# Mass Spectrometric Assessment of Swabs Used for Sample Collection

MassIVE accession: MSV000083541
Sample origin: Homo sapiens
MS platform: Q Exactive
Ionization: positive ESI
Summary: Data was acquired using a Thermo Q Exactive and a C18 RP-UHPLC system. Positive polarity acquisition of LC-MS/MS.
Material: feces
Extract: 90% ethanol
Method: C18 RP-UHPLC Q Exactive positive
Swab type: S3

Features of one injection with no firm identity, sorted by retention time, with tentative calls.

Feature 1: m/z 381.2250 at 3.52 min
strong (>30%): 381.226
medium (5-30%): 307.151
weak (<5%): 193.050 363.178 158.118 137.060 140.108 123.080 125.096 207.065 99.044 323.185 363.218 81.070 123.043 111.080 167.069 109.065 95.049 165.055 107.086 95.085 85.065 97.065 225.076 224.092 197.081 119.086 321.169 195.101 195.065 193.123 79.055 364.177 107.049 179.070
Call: Fragments with one fitting formula: 158.118 C8H16NO2+, 140.108 C8H14NO+, 119.086 C9H11+, 111.080 C7H11O+, 109.065 C7H9O+, 107.086 C8H11+, 107.049 C7H7O+, 99.044 C5H7O2+, 97.065 C6H9O+, 95.085 C7H11+, 95.049 C6H7O+, 85.065 C5H9O+, 81.070 C6H9+, 79.055 C6H7+. No formula scored well. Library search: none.

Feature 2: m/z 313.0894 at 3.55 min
strong (>30%): 313.089 [precursor] 151.039 [C8H7O3+ (loss of C4H11NaO5)] 151.075 [C9H11O2+ (loss of C3H7NaO6)] 155.032 [C5H8NaO4+ (loss of C7H10O4)] 159.065 [C7H11O4+ (loss of C5H7NaO4)]
medium (5-30%): 181.047 [C7H10NaO4+ (loss of C5H8O4)] 189.091 99.044 [C5H7O2+] 137.060 [C8H9O2+ (loss of C4H9NaO6)] 295.133 156.102 125.060 [C7H9O2+ (loss of C5H9NaO6)] 139.075 [C8H11O2+ (loss of C4H7NaO6)] 253.123 277.180 93.070 [C7H9+] 119.049 [C8H7O+ (loss of C4H11NaO7)] 111.080 [C7H11O+] 107.085 [C8H11+] 127.112 [C8H15O+ (loss of C4H3NaO7)] 129.070 [C10H9+ (loss of C2H9NaO8)] 95.049 [C6H7O+] 81.070 [C6H9+]
weak (<5%): 91.054 [C7H7+] 97.065 [C6H9O+] 191.107 71.049 [C4H7O+] 281.117 157.065 [C11H9O+ (loss of CH9NaO7)] 95.086 [C7H11+] 249.091 109.065 [C7H9O+] 85.029 [C4H5O2+] 169.050 [C8H9O4+ (loss of C4H9NaO4)] 155.107 [C9H15O2+ (loss of C3H3NaO6)] 119.086 [C9H11+ (loss of C3H7NaO8)]
Call: Ion C12H18NaO8+, likely [M+Na]+ of C12H18O8; structure open. This scan alone may not settle the call. (p = 0.90).
Possible structures for C12H18O8 [M+Na]+ (probability): 0.15 COC(=O)CCC(=O)OCCOC(=O)CCC(=O)OC | 0.10 2-(2-acetyloxypropanoyloxy)ethyl 2-acetyloxypropanoate, CC(=O)OC(C)C(=O)OCCOC(=O)C(C)OC(C)=O | 0.09 2,3-diacetyloxypropyl 2-acetyloxypropanoate, CC(=O)OCC(COC(=O)C(C)OC(C)=O)OC(C)=O | 0.08 2-(3-acetyloxypropanoyloxy)ethyl 3-acetyloxypropanoate, CC(=O)OCCC(=O)OCCOC(=O)CCOC(C)=O | 0.58 none of these

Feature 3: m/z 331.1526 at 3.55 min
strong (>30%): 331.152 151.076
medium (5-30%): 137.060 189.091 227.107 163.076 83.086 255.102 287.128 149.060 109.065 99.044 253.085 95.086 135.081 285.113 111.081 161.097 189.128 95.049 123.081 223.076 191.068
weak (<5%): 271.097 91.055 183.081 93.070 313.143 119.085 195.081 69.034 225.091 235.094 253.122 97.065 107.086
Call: Neutral losses: H2O to 313.143. Formula candidates: C19H23O5+ (100% of fragment height). If C19H23O5+: main product ions: 313.143 C19H21O4+, 287.128 C17H19O4+, 285.113 C17H17O4+, 271.097 C16H15O4+, 255.102 C16H15O3+, 253.122 C17H17O2+, 253.085 C16H13O3+, 227.107 C15H15O2+, 225.091 C15H13O2+, 195.081 C14H11O+, 189.128 C13H17O+, 189.091 C12H13O2+, 183.081 C13H11O+, 163.076 C10H11O2+, 161.097 C11H13O+, 151.076 C9H11O2+, 149.060 C9H9O2+, 137.060 C8H9O2+, 135.081 C9H11O+, 123.081 C8H11O+, 119.085 C9H11+, 111.081 C7H11O+, 109.065 C7H9O+, 107.086 C8H11+, 99.044 C5H7O2+, 97.065 C6H9O+, 95.086 C7H11+, 95.049 C6H7O+, 93.070 C7H9+, 91.055 C7H7+, 83.086 C6H11+, 69.034 C4H5O+. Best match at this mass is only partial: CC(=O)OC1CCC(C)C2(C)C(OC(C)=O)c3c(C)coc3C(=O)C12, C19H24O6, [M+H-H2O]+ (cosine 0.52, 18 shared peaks).

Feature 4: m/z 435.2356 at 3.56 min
strong (>30%): 435.238 [precursor]
medium (5-30%): 233.081 [C13H13O4+] 167.071 [C9H11O3+] 181.050 [C9H9O4+] 417.153 205.087 [C12H13O3+] 278.176 221.083 201.055 [C12H9O3+] 107.049 [C7H7O+]
weak (<5%): 263.093 125.096 95.049 [C6H7O+] 99.044 [C5H7O2+] 260.165 93.070 [C7H9+] 107.086 [C8H11+] 417.227 173.060 [C11H9O2+] 70.065 137.097 [C9H13O+] 209.080 [C11H13O4+] 95.086 [C7H11+] 79.054 [C6H7+] 377.234 [C22H33O5+ (loss of H3NaO2)] 86.060 121.065 [C8H9O+] 189.055 [C11H9O3+] 165.092 [C10H13O2+] 69.034 [C4H5O+] 123.080 [C8H11O+] 179.070 [C10H11O3+] 181.086 [C10H13O3+] 149.060 [C9H9O2+] 218.058 311.136
Call: Best ion formula, uncertain: C22H36NaO7+. This scan alone may not settle the call. (p = 0.73)

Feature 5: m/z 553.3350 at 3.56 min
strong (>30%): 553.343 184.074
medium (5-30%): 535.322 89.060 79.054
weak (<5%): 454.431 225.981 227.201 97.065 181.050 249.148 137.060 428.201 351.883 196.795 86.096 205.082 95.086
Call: Fragments with one fitting formula: 97.065 C6H9O+, 95.086 C7H11+, 89.060 C4H9O2+, 86.096 C5H12N+, 79.054 C6H7+. No formula scored well. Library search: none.

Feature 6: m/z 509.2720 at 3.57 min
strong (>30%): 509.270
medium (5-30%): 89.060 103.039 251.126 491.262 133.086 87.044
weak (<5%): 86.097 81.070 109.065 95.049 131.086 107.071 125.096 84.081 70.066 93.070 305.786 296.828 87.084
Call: Neutral losses: H2O to 491.262. Fragments with one fitting formula: 133.086 C6H13O3+, 131.086 C10H11+, 107.071 C4H11O3+, 103.039 C4H7O3+, 95.049 C6H7O+, 93.070 C7H9+, 89.060 C4H9O2+, 87.044 C4H7O2+, 86.097 C5H12N+, 84.081 C5H10N+, 81.070 C6H9+, 70.066 C4H8N+. Commonly read as 133.086 (polyethylene glycol unit), 89.060 (polyethylene glycol unit), 86.097 (leucine or isoleucine immonium), though other structures fit. No formula scored well. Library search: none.

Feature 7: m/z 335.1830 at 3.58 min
strong (>30%): 335.183 [precursor] 181.050 [C9H9O4+ (loss of C8H19NaO)]
weak (<5%): 182.053 210.113
Call: Best ion formula, uncertain: C17H28NaO5+. This scan alone may not settle the call. (p = 0.73)

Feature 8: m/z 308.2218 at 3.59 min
strong (>30%): 308.222 [precursor] 185.137
medium (5-30%): 290.211 [C18H28NO2+ (loss of H2O)] 272.201 [C18H26NO+ (loss of 2 H2O)] 99.044 [C5H7O2+] 109.065 [C7H9O+ (loss of C11H21NO2)] 163.112 [C11H15O+ (loss of C7H15NO2)] 123.081 [C8H11O+ (loss of C10H19NO2)] 93.070 [C7H9+] 107.086 [C8H11+] 289.180 119.086 [C9H11+ (loss of C9H19NO3)] 135.081 [C9H11O+ (loss of C9H19NO2)] 139.075 [C8H11O2+ (loss of C10H19NO)] 291.195 [C18H27O3+ (loss of NH3)] 121.101 121.065 [C8H9O+ (loss of C10H21NO2)] 95.085 [C7H11+] 81.070 [C6H9+] 99.080 [C6H11O+] 95.049 [C6H7O+] 221.117 [C13H17O3+ (loss of C5H13N)] 71.050 [C4H7O+] 161.097 [C11H13O+ (loss of C7H17NO2)] 205.123 [C13H17O2+ (loss of C5H13NO)] 165.091 [C10H13O2+ (loss of C8H17NO)] 111.081 [C7H11O+ (loss of C11H19NO2)] 125.096 145.102 [C11H13+ (loss of C7H17NO3)] 97.065 [C6H9O+] 105.070 [C8H9+] 151.075 [C9H11O2+ (loss of C9H19NO)] 149.096 [C10H13O+ (loss of C8H17NO2)] 137.096 [C9H13O+ (loss of C9H17NO2)] 109.101 [C8H13+ (loss of C10H17NO3)] 125.060 [C7H9O2+ (loss of C11H21NO)]
Call: Ion formula C18H30NO3+; adduct and structure open. (p = 0.99)
